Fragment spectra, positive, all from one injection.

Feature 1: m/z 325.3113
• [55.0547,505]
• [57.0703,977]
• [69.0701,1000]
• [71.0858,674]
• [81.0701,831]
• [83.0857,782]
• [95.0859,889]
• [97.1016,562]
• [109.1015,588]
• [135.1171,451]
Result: Likely the lipid FA 21:1 (C21H40O2, [M+H]+). RT = 8.1 min.
Fragment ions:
- 135.1171: C10H15+
- 109.1015: C8H13+
- 97.1016: C7H13+
- 95.0859: C7H11+
- 83.0857: C6H11+
- 81.0701: C6H9+
- 71.0858: C5H11+
- 69.0701: C5H9+
- 57.0703: C4H9+
- 55.0547: C4H7+

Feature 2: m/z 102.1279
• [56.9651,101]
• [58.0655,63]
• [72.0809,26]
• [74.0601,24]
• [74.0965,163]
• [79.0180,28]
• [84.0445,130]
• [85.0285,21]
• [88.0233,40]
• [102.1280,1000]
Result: [M+H]+ of C6H15N, probably Triethylamine, CCN(CC)CC. RT = 8.2 min

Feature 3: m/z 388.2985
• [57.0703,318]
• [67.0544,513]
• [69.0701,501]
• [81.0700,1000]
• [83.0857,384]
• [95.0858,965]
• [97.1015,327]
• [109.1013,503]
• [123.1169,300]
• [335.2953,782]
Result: Tentative composition C22H43ClNO2+. RT = 8.2 min.
Fragment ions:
- 123.1169: C9H15+
- 109.1013: C8H13+
- 97.1015: C7H13+
- 95.0858: C7H11+
- 83.0857: C6H11+
- 81.0700: C6H9+
- 69.0701: C5H9+
- 67.0544: C5H7+
- 57.0703: C4H9+

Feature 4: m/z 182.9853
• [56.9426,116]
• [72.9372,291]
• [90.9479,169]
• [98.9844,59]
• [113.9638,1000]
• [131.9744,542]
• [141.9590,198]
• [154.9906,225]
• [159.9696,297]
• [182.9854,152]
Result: Reads as inorganic or metal-containing ion. This scan alone may not settle the call. RT = 8.3 min

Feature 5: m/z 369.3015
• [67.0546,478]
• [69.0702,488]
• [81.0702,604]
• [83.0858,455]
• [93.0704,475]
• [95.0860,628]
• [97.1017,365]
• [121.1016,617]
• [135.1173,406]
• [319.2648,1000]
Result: Ion C22H41O4+, likely [M+H]+ of C22H40O4; structure open. Likely class: Fatty Acyls. RT = 8.4 min.
Fragment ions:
- 319.2648: C21H35O2+
- 135.1173: C10H15+
- 97.1017: C7H13+
- 95.0860: C7H11+
- 93.0704: C7H9+
- 83.0858: C6H11+
- 81.0702: C6H9+
- 69.0702: C5H9+
- 67.0546: C5H7+

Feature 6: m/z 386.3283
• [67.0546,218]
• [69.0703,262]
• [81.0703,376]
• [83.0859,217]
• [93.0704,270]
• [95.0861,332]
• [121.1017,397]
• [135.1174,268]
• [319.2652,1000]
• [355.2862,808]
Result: The ion is C22H44NO4+. RT = 8.4 min.
Fragment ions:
- 355.2862: C21H39O4+
- 135.1174: C10H15+
- 95.0861: C7H11+
- 93.0704: C7H9+
- 83.0859: C6H11+
- 81.0703: C6H9+
- 69.0703: C5H9+
- 67.0546: C5H7+

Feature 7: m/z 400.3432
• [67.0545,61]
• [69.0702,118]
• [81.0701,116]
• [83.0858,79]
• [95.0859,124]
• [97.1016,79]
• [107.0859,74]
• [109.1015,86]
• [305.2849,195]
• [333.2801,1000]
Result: A weak lead: FA 22:2;O2 methyl ester, C23H42O4, [M+NH4]+. RT = 8.4 min.
Fragment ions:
- 333.2801: C22H37O2+
- 305.2849: C21H37O+
- 109.1015: C8H13+
- 107.0859: C8H11+
- 97.1016: C7H13+
- 95.0859: C7H11+
- 83.0858: C6H11+
- 81.0701: C6H9+
- 69.0702: C5H9+
- 67.0545: C5H7+

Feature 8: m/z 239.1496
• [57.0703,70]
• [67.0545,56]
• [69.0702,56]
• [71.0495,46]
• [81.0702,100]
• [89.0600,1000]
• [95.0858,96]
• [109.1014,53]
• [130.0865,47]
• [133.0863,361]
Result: [M+H]+ of C10H22O6, probably pentaethylene glycol, OCCOCCOCCOCCOCCO. RT = 8.4 min.
Fragment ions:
- 133.0863: C6H13O3+ (piece *CCOCCOCCO)
- 109.1014: C8H13+
- 95.0858: C7H11+
- 89.0600: C4H9O2+ (piece *CCOCCO)
- 81.0702: C6H9+
- 71.0495: C4H7O+
- 69.0702: C5H9+
- 67.0545: C5H7+
- 57.0703: C4H9+
Chance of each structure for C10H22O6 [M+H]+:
- pentaethylene glycol, OCCOCCOCCOCCOCCO: 0.86
- other: 0.14

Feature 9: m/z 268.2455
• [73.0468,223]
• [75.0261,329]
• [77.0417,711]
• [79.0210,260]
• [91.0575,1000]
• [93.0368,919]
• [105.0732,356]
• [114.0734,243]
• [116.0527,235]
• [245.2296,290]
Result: No confident match or formula. RT = 8.5 min

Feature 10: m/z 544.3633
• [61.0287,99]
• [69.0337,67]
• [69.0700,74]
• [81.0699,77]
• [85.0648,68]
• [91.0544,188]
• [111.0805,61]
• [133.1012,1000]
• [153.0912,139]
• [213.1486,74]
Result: Ion C32H50NO6+, likely [M+NH4]+ of C32H46O6; structure open. RT = 8.5 min.
Fragment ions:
- 213.1486: C12H21O3+
- 153.0912: C9H13O2+
- 133.1012: C10H13+
- 111.0805: C7H11O+
- 91.0544: C7H7+
- 85.0648: C5H9O+
- 81.0699: C6H9+
- 69.0700: C5H9+
- 69.0337: C4H5O+
- 61.0287: C2H5O2+

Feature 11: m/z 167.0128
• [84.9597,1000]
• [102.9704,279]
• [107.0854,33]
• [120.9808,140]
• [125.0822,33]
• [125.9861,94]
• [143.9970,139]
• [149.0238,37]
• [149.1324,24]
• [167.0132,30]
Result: Reads as inorganic or metal-containing ion. RT = 8.5 min

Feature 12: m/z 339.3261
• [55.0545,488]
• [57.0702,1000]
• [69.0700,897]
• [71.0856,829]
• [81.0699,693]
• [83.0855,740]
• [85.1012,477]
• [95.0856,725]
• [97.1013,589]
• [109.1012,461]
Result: [M+H-H2O]+ of C22H44O3; a weak lead is 8-hydroxydocosanoic acid, CCCCCCCCCCCCCCC(O)CCCCCCC(=O)O or something close to it. Likely class: Fatty Acyls. RT = 8.5 min.
Fragment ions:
- 109.1012: C8H13+
- 97.1013: C7H13+
- 95.0856: C7H11+
- 85.1012: C6H13+
- 83.0855: C6H11+
- 81.0699: C6H9+
- 71.0856: C5H11+
- 69.0700: C5H9+
- 57.0702: C4H9+
- 55.0545: C4H7+

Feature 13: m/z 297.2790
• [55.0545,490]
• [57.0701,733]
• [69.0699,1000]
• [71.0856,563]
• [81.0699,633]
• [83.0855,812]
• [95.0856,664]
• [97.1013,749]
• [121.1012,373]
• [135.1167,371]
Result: A weak lead: FA 18:1 methyl ester, C19H36O2, [M+H]+. RT = 8.5 min.
Fragment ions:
- 135.1167: C10H15+
- 97.1013: C7H13+
- 95.0856: C7H11+
- 83.0855: C6H11+
- 81.0699: C6H9+
- 71.0856: C5H11+
- 69.0699: C5H9+
- 57.0701: C4H9+
- 55.0545: C4H7+

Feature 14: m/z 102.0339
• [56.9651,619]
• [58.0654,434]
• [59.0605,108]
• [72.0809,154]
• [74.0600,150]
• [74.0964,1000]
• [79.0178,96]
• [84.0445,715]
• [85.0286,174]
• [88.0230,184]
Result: No annotation. RT = 8.5 min

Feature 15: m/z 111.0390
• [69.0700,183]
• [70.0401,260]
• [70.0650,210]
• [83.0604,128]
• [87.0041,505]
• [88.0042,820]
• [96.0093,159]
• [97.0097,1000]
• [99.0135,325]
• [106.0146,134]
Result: Unassigned. RT = 8.6 min

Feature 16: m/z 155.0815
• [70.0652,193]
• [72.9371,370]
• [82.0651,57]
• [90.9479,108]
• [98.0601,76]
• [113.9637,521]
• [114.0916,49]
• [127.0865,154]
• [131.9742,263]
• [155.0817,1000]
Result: The ion is C7H11N2O2+. RT = 8.6 min

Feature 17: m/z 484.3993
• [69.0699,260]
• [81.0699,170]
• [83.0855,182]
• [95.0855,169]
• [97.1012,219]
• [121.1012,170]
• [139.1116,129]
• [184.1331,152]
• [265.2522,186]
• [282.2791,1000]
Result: Tentative composition C28H54NO5+. RT = 8.6 min.
Fragment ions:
- 282.2791: C18H36NO+
- 265.2522: C18H33O+
- 184.1331: C10H18NO2+
- 139.1116: C9H15O+
- 97.1012: C7H13+
- 95.0855: C7H11+
- 83.0855: C6H11+
- 81.0699: C6H9+
- 69.0699: C5H9+

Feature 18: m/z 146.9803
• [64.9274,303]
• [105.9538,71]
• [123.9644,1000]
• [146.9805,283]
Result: Probably not a sample metabolite as such: magnesium adduct ion, MgC2H4N2O2Cl+. RT = 8.6 min

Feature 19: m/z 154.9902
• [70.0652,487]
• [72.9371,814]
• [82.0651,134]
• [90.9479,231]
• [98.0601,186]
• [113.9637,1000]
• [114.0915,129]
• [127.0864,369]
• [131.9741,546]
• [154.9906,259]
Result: Probably not a sample metabolite as such: iron adduct ion, FeC4H7N2O+. RT = 8.7 min

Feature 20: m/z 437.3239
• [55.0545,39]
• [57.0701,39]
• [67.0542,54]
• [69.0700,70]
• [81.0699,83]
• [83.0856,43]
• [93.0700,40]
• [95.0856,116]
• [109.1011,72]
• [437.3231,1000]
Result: Tentative composition C24H46NaO5+. Another ion of the same compound would help confirm this. RT = 8.7 min.
Fragment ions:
- 437.3231: C24H46NaO5+ precursor
- 109.1011: C8H13+
- 95.0856: C7H11+
- 93.0700: C7H9+
- 83.0856: C6H11+
- 81.0699: C6H9+
- 69.0700: C5H9+
- 67.0542: C5H7+
- 57.0701: C4H9+
- 55.0545: C4H7+

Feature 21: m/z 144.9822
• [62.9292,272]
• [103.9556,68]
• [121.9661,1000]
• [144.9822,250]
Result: Reads as inorganic or metal-containing ion. RT = 8.7 min

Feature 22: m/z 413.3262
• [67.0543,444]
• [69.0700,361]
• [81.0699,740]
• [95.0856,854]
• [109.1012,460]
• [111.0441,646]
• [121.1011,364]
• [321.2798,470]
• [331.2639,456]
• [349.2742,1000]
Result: Ion C24H45O5+, likely [M+H]+ of C24H44O5; structure open. RT = 8.8 min.
Fragment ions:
- 349.2742: C22H37O3+
- 331.2639: C22H35O2+
- 321.2798: C21H37O2+
- 111.0441: C6H7O2+
- 109.1012: C8H13+
- 95.0856: C7H11+
- 81.0699: C6H9+
- 69.0700: C5H9+
- 67.0543: C5H7+
Chance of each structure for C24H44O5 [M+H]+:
- CCCCCCCCCCCCCCCCC1(OC)C=CC(CC(=O)OC)OO1: 0.28
- other: 0.72

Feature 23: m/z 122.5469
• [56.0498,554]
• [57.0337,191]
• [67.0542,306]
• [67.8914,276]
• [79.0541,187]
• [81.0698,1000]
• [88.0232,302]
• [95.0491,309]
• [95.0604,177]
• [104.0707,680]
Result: No confident match or formula. RT = 8.8 min

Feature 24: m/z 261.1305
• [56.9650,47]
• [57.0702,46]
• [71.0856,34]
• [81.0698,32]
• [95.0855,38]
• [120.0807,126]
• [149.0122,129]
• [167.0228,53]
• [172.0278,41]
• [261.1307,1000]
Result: Fragments with one fitting formula: 120.0807 C8H10N+, 95.0855 C7H11+, 81.0698 C6H9+, 71.0856 C5H11+, 57.0702 C4H9+. Possible markers: 120.0807 (phenylalanine immonium). RT = 8.8 min

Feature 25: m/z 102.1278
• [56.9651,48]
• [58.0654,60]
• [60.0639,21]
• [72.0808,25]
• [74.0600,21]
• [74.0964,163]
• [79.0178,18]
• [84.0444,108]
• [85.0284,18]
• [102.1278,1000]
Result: [M+H]+ of C6H15N, probably Triethylamine, CCN(CC)CC. RT = 8.8 min

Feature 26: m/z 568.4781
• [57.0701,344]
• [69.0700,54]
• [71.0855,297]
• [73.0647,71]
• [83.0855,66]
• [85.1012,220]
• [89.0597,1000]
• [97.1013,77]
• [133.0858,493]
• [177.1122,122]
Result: [M+NH4]+ of C30H62O8; a weak lead is CCCCCCCCCCCCCCCCOCCOCCOCCOCCOCCOCCOCCO or something close to it. Likely class: Organooxygen compounds. RT = 8.8 min.
Fragment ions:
- 97.1013: C7H13+
- 85.1012: C6H13+
- 83.0855: C6H11+
- 73.0647: C4H9O+
- 71.0855: C5H11+
- 69.0700: C5H9+
- 57.0701: C4H9+
Chance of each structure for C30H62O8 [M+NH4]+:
- CCCCCCCCCCCCCCCCOCCOCCOCCOCCOCCOCCOCCO: 0.65
- other: 0.35

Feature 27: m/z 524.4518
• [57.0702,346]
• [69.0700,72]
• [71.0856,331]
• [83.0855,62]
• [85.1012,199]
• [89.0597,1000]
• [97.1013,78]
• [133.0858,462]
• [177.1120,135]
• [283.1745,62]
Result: [M+NH4]+ of C28H58O7; a weak lead is CCCCCCCCCCCCCCCCOCCOCCOCCOCCOCCOCCO or something close to it. Likely class: Organooxygen compounds. RT = 8.9 min.
Fragment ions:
- 283.1745: C12H27O7+
- 97.1013: C7H13+
- 85.1012: C6H13+
- 83.0855: C6H11+
- 71.0856: C5H11+
- 69.0700: C5H9+
- 57.0702: C4H9+
Chance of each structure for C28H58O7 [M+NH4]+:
- CCCCCCCCCCCCCCCCOCCOCCOCCOCCOCCOCCO: 0.66
- other: 0.34

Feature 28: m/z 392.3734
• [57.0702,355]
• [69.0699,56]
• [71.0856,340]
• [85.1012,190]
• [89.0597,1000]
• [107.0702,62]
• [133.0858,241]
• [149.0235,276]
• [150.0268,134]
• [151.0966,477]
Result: [M+NH4]+ of C22H46O4; a weak lead is 2-[2-(2-hexadecoxyethoxy)ethoxy]ethanol, CCCCCCCCCCCCCCCCOCCOCCOCCO or something close to it. RT = 8.9 min.
Fragment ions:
- 151.0966: C6H15O4+
- 107.0702: C4H11O3+
- 85.1012: C6H13+
- 71.0856: C5H11+
- 69.0699: C5H9+
- 57.0702: C4H9+
Chance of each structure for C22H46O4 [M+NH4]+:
- 2-[2-(2-hexadecoxyethoxy)ethoxy]ethanol, CCCCCCCCCCCCCCCCOCCOCCOCCO: 0.51
- 2-[2-[2-(2-hexyldecoxy)ethoxy]ethoxy]ethanol, CCCCCCCCC(CCCCCC)COCCOCCOCCO: 0.04
- CC(C)CCCCCCCCCCCCCOCCOCCOCCO (in silico): 0.03
- other: 0.42

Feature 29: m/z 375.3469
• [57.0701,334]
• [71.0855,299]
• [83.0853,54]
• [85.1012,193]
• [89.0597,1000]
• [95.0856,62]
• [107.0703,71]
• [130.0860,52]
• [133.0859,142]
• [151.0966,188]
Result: [M+H]+ of C22H46O4; a weak lead is 1-[2-[2-(2-butoxyethoxy)ethoxy]ethoxy]dodecane, CCCCCCCCCCCCOCCOCCOCCOCCCC or something close to it. RT = 8.9 min.
Fragment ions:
- 151.0966: C6H15O4+
- 107.0703: C4H11O3+
- 95.0856: C7H11+
- 85.1012: C6H13+
- 83.0853: C6H11+
- 71.0855: C5H11+
- 57.0701: C4H9+
Chance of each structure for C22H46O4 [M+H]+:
- 1-[2-[2-(2-butoxyethoxy)ethoxy]ethoxy]dodecane, CCCCCCCCCCCCOCCOCCOCCOCCCC: 0.61
- 2-[2-(2-hexadecoxyethoxy)ethoxy]ethanol, CCCCCCCCCCCCCCCCOCCOCCOCCO: 0.09
- other: 0.30

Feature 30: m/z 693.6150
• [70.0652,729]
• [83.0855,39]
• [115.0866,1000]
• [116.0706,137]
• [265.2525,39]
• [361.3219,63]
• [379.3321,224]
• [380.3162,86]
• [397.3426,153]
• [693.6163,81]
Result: Ion C42H81N2O5+, likely [M+H]+ of C42H80N2O5; structure open. Likely class: Carboxylic acids and derivatives. RT = 8.9 min.
Fragment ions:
- 693.6163: C42H81N2O5+ precursor
- 397.3426: C23H45N2O3+
- 380.3162: C23H42NO3+
- 379.3321: C23H43N2O2+
- 361.3219: C23H41N2O+
- 116.0706: C5H10NO2+
- 115.0866: C5H11N2O+
- 70.0652: C4H8N+
Chance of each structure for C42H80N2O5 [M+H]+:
- CCCCCCCCCCCCCCCC(CC(=O)NC(CCCN)C(=O)O)OC(=O)CCCCCCCCCC1CC1CCCCCC: 0.24
- CCCCCCCCCC=CCCCCCCCC(=O)OC(CCCCCCCCC)CCCCCCCC(=O)NC(CCCN)C(=O)O: 0.03
- CCCCCCCCC=CCCCCCCCCC(=O)OC(CCCCCCCCCCCCCCC)CC(=O)NC(CCCN)C(=O)O (in silico): 0.03
- other: 0.70

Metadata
Source given for the study: community of bacterial strains
Mass spectrometer: Q Exactive Plus
Study design: Bacterial strains were isolated from the Neptune's Cup sponge Cliona patera, grown in marine broth and extracted with ethyl acetate. Extracts of quorum sensing inhibitory strains were profiled by LC-MS/MS molecular networking to compare their chemistry.
Setting: sponge inner cup
Material: bacterial culture ethyl acetate extract
Extract: ethyl acetate
Method: Q Exactive Plus, C18, positive mode
Medium: marine broth
Project: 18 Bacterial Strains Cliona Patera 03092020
Keywords: bacteria, marine, cliona patera
